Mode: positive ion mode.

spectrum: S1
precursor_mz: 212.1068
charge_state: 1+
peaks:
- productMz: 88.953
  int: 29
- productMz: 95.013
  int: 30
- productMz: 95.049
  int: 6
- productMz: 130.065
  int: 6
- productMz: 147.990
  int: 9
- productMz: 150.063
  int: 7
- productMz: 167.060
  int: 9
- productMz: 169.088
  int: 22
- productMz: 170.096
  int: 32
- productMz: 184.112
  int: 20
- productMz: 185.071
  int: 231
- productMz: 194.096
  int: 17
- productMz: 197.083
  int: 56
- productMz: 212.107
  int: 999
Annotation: Tentative composition C14H14NO+. This ion alone may not settle the call. Retention 197 s.

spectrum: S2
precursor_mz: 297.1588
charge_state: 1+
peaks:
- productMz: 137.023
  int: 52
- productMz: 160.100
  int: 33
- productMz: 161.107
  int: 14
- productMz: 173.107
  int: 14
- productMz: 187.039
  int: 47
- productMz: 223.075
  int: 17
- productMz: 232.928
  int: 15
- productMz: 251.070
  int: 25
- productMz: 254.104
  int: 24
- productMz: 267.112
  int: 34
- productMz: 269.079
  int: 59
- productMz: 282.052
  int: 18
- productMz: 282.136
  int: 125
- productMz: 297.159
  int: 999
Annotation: Low-mass fragments fit 173.107 C11H13N2+, 161.107 C10H13N2+. No formula scored well. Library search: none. Retention 151 s.

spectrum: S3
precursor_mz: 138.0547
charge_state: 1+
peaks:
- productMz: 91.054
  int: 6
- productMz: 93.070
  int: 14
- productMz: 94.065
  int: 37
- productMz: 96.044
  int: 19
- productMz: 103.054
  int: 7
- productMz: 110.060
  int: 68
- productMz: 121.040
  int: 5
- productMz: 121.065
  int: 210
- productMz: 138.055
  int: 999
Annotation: Ion formula C7H8NO2+; adduct and structure open. Retention 25 s.

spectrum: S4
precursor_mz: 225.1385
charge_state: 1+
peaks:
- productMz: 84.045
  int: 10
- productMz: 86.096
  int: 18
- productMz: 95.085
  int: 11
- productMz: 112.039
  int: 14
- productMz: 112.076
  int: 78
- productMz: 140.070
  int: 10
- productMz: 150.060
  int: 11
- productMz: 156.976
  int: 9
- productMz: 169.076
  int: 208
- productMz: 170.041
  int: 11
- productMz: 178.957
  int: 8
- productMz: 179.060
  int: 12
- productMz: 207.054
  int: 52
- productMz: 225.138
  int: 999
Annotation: Ion C15H17N2+, likely [M+H]+ of C15H16N2; structure open. Retention 159 s.
Annotated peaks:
225.138: C15H17N2+ precursor
169.076: C11H9N2+ loss of C4H8
95.085: C7H11+
86.096: C5H12N+

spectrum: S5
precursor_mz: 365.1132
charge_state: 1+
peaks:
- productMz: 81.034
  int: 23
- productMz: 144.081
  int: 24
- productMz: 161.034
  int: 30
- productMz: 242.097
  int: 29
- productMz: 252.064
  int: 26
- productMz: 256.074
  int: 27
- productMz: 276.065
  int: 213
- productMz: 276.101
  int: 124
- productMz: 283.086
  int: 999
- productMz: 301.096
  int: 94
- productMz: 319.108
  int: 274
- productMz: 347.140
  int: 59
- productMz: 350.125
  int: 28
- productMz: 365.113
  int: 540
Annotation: Ion C20H17N2O5+, likely [M+H]+ of C20H16N2O5; structure open. Retention 147 s.
Annotated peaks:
365.113: C20H17N2O5+ precursor
319.108: C19H15N2O3+ loss of CH2O2
301.096: C19H13N2O2+ loss of CH2O2 + H2O
283.086: C19H11N2O+ loss of CH6O4
276.101: C18H14NO2+ loss of C2H3NO3
276.065: C17H10NO3+ loss of C3H7NO2

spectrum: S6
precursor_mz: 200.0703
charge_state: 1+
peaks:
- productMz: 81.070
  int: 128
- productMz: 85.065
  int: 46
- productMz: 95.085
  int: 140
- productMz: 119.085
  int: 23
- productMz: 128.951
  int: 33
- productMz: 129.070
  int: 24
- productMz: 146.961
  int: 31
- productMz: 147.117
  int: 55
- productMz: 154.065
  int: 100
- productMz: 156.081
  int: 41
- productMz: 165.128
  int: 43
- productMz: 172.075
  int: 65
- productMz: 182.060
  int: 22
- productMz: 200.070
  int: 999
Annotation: Tentative composition C12H10NO2+. Retention 177 s.

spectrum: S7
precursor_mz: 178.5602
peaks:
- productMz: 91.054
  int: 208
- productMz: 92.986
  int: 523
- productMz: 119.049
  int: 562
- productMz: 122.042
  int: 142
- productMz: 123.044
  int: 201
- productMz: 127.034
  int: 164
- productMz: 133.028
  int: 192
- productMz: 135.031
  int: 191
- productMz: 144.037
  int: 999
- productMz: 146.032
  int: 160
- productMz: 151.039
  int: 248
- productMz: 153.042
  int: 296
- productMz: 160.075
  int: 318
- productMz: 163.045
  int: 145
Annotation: No formula scored well. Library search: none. Retention 96 s.

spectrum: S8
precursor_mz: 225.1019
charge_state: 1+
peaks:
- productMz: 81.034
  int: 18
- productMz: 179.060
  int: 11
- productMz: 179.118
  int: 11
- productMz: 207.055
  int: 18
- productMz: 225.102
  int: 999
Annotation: Tentative composition C14H13N2O+. Retention 148 s.
Annotated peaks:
225.102: C14H13N2O+ precursor
179.060: C12H7N2+ loss of C2H6O
81.034: C5H5O+

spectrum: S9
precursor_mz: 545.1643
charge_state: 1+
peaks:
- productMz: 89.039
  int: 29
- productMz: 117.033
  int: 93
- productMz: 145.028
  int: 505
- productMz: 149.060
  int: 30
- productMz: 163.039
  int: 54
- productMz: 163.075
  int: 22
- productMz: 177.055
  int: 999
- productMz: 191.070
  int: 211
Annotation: Tentatively 3,5-Diferuloylquinic acid, COc1cc(C=CC(=O)OC2CC(O)(C(=O)O)CC(OC(=O)C=Cc3ccc(O)c(OC)c3)C2O)ccc1O or a related isomer (C27H28O12, [M+H]+). Class: Organooxygen compounds. Retention 176 s.
Annotated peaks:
191.070: C11H11O3+
177.055: C10H9O3+
163.039: C9H7O3+
145.028: C9H5O2+
117.033: C8H5O+
Candidates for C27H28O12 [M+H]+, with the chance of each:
0.22 COc1ccc(C=CC(=O)OC2CC(O)(C(=O)O)CC(O)C2OC(=O)C=Cc2ccc(O)c(OC)c2)cc1O
0.06 4,5-Diferuloylquinic acid, COc1cc(C=CC(=O)OC2CC(O)(C(=O)O)CC(O)C2OC(=O)C=Cc2ccc(O)c(OC)c2)ccc1O
0.03 3,5-Diferuloylquinic acid, COc1cc(C=CC(=O)OC2CC(O)(C(=O)O)CC(OC(=O)C=Cc3ccc(O)c(OC)c3)C2O)ccc1O
0.69 other

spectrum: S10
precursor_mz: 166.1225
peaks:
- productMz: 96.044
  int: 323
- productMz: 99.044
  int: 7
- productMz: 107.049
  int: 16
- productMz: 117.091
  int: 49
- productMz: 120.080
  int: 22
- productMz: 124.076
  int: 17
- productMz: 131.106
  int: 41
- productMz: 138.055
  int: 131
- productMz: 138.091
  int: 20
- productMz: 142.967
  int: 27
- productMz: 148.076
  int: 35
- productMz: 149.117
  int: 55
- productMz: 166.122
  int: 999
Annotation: Tentative composition C10H16NO+. Retention 91 s.
Annotated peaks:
166.122: C10H16NO+ precursor
138.091: C8H12NO+ loss of C2H4
124.076: C7H10NO+ loss of C3H6
120.080: C8H10N+ loss of C2H6O
107.049: C7H7O+ loss of C3H9N
96.044: C5H6NO+ loss of C5H10

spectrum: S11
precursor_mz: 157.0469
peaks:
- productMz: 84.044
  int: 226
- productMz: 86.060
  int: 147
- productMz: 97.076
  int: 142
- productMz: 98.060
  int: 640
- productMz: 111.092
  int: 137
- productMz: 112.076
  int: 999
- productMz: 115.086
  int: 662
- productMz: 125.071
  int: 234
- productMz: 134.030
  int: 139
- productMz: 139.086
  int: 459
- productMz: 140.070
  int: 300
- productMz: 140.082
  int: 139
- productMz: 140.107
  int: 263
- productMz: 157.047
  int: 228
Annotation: Low-mass fragments fit 84.044 C4H6NO+. Commonly read as 84.044 (glutamate or glutamine fragment), though other structures fit. No formula scored well. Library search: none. Retention 23 s.

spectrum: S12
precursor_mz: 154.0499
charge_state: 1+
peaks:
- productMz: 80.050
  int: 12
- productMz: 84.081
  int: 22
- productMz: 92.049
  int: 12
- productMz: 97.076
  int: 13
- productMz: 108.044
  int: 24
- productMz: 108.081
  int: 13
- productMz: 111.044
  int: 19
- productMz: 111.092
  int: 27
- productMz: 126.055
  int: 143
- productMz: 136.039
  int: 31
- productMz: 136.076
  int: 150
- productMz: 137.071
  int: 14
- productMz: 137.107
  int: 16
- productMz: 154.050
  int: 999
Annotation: Ion C7H8NO3+, likely [M+H]+ of C7H7NO3; structure open. Retention 23 s.
Annotated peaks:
154.050: C7H8NO3+ precursor
136.039: C7H6NO2+ loss of H2O
126.055: C6H8NO2+ loss of CO
111.044: C6H7O2+ loss of HNCO
108.044: C6H6NO+ loss of CH2O2
92.049: C6H6N+ loss of CH2O3
80.050: C5H6N+ loss of C2H2O3

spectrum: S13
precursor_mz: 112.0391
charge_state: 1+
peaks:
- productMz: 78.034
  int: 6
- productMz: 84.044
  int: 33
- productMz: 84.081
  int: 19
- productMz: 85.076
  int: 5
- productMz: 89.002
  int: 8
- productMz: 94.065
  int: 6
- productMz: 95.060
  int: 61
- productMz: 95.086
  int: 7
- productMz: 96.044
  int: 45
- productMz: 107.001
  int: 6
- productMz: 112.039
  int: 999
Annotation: Ion C5H6NO2+, likely [M+H]+ of C5H5NO2; structure open. Retention 27 s.

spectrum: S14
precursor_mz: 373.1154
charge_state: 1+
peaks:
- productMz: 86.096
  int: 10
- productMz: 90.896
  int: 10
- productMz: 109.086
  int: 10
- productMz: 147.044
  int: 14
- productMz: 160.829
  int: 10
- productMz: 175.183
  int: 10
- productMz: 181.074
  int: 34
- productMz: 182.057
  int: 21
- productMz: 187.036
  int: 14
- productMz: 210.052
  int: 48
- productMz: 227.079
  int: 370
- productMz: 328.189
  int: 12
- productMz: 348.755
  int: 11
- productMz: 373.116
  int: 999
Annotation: Tentatively O=C(C=Cc1ccc(O)cc1)NC(Cc1c[nH]c2ccccc12)C(=O)O or a related isomer (C20H18N2O4, [M+Na]+). Class: Carboxylic acids and derivatives. Retention 189 s.
Annotated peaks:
373.116: C20H18N2NaO4+ precursor
227.079: C11H12N2NaO2+
210.052: C11H9NNaO2+
182.057: C10H9NNaO+
181.074: C10H10N2Na+
Candidates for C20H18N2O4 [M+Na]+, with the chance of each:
0.18 O=C(C=Cc1ccc(O)cc1)NC(Cc1c[nH]c2ccccc12)C(=O)O
0.09 O=C(C=Cc1ccccc1O)NC(Cc1c[nH]c2ccccc12)C(=O)O
0.03 O=C(C=Cc1cccc(O)c1)NC(Cc1c[nH]c2ccccc12)C(=O)O (in silico)
0.70 other

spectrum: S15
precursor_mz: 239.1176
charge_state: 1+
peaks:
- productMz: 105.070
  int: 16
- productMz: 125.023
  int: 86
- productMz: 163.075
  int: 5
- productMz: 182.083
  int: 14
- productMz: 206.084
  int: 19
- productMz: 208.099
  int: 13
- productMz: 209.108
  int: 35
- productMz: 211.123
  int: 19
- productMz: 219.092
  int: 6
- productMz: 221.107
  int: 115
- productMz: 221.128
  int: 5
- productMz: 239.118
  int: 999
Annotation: Ion C15H15N2O+, likely [M+H]+ of C15H14N2O; structure open. Retention 140 s.
Annotated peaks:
239.118: C15H15N2O+ precursor
221.107: C15H13N2+ loss of H2O
211.123: C14H15N2+ loss of CO
209.108: C14H13N2+ loss of CH2O
208.099: C14H12N2+•
206.084: C14H10N2+•
182.083: C12H10N2+•
105.070: C8H9+

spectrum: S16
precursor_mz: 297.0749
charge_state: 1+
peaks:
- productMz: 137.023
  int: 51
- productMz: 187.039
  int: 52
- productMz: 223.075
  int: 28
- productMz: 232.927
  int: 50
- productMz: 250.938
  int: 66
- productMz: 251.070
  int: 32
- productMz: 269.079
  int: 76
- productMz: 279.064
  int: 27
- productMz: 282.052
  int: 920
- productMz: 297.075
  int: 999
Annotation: Tentative composition C17H13O5+. Retention 181 s.
Annotated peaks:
297.075: C17H13O5+ precursor
282.052: C16H10O5+•
187.039: C11H7O3+
137.023: C7H5O3+

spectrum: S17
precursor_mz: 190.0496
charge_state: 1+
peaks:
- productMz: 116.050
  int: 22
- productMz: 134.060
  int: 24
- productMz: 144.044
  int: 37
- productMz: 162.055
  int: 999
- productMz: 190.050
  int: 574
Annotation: Tentatively Kynurenic acid, O=C(O)c1cc(=O)c2ccccc2[nH]1 (C10H7NO3, [M+H]+). Retention 149 s.
Annotated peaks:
190.050: C10H8NO3+ precursor
162.055: C9H8NO2+ loss of CO
Candidates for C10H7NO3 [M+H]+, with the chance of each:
0.65 Kynurenic acid, O=C(O)c1cc(=O)c2ccccc2[nH]1
0.05 8-hydroxy-2-quinolinecarboxylic acid, O=C(O)c1ccc2cccc(O)c2n1
0.30 other

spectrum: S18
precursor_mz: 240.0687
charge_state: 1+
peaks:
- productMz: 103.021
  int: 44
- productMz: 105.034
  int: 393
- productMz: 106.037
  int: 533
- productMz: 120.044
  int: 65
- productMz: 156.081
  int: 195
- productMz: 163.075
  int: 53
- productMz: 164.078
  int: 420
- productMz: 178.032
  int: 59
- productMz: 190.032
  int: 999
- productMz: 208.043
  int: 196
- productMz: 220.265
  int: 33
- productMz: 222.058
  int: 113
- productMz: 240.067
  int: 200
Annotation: Ion C11H14NO3S+, likely [M+H]+ of C11H13NO3S; structure open. Retention 198 s.
Annotated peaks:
240.067: C11H14NO3S+ precursor
222.058: C11H12NO2S+ loss of H2O
208.043: C10H10NO2S+ loss of CH4O
190.032: C10H8NOS+ loss of CH6O2
178.032: C9H8NOS+ loss of C2H6O2
163.075: C10H11O2+ loss of CH3NOS
156.081: C11H10N+ loss of H4O3S
120.044: C7H6NO+
105.034: C7H5O+
103.021: C4H7OS+

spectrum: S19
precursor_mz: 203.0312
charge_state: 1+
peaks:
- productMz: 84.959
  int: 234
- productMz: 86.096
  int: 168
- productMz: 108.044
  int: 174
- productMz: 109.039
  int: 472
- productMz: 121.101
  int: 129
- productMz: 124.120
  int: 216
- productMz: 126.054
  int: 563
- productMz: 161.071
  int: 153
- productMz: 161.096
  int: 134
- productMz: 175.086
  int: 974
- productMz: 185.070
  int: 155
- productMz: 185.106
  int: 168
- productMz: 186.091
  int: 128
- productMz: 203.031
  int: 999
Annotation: Low-mass fragments fit 109.039 C5H5N2O+. No formula scored well. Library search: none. Retention 91 s.

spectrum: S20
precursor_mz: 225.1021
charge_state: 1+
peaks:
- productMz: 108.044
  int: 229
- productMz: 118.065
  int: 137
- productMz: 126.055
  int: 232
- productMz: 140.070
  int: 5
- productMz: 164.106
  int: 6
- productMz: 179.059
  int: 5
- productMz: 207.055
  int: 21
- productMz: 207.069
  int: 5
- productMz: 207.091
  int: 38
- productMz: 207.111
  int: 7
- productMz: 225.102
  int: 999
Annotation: Ion formula C14H13N2O+; adduct and structure open. Retention 126 s.
Annotated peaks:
225.102: C14H13N2O+ precursor
207.091: C14H11N2+ loss of H2O
118.065: C8H8N+
108.044: C6H6NO+

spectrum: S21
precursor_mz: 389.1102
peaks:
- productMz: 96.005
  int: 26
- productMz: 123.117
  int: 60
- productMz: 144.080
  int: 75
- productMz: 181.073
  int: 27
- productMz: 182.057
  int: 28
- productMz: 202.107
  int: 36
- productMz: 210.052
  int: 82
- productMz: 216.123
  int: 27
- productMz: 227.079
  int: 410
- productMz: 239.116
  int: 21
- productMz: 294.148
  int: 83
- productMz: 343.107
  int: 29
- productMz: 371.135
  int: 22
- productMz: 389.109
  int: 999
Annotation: [M+Na]+ of C20H18N2O5, probably N-Caffeoyltryptophan, O=C(C=Cc1ccc(O)c(O)c1)NC(Cc1c[nH]c2ccccc12)C(=O)O. Class: Carboxylic acids and derivatives. This ion alone may not settle the call. Retention 175 s.
Annotated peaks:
389.109: C20H18N2NaO5+ precursor
227.079: C11H12N2NaO2+
210.052: C11H9NNaO2+
182.057: C10H9NNaO+
181.073: C10H10N2Na+
144.080: C10H10N+
96.005: C2H3NNaO2+

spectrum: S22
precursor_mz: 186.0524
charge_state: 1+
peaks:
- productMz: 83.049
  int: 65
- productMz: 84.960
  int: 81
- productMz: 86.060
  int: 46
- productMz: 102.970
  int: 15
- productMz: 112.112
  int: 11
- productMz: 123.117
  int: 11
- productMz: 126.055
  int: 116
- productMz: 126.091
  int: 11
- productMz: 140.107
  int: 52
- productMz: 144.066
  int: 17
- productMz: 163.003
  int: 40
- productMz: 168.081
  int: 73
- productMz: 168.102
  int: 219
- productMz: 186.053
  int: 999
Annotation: Ion formula C9H9NNaO2+; adduct and structure open. This ion alone may not settle the call. Retention 106 s.

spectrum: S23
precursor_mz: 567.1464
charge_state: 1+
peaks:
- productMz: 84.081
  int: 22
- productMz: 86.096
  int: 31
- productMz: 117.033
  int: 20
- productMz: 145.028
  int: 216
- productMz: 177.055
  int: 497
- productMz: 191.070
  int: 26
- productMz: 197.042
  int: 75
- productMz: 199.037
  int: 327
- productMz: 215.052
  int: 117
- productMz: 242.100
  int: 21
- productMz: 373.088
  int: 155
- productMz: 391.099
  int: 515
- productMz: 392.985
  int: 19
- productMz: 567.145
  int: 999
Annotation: Tentatively 3,5-Diferuloylquinic acid, COc1cc(C=CC(=O)OC2CC(O)(C(=O)O)CC(OC(=O)C=Cc3ccc(O)c(OC)c3)C2O)ccc1O or a related isomer (C27H28O12, [M+Na]+). Retention 186 s.
Annotated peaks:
567.145: C27H28NaO12+ precursor
391.099: C17H20NaO9+
373.088: C17H18NaO8+
215.052: C7H12NaO6+
199.037: C10H8NaO3+
197.042: C7H10NaO5+
191.070: C11H11O3+
177.055: C10H9O3+
145.028: C9H5O2+

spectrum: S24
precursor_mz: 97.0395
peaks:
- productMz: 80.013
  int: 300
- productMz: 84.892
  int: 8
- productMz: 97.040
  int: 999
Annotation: Ion C4H5N2O+, likely [M+H]+ of C4H4N2O; structure open. This scan alone may not settle the call. Retention 315 s.
Annotated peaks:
97.040: C4H5N2O+ precursor
80.013: C4H2NO+ loss of NH3
Candidates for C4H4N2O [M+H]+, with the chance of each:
0.14 Pyrimidone, Oc1ncccn1
0.07 3(2H)-Pyridazinone, O=c1cccn[nH]1
0.79 other

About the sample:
Source: Homo sapiens
Acquired on: Q Exactive
Run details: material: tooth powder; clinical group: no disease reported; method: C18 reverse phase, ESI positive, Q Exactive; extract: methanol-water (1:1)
Dataset: phase2 1000 teeth
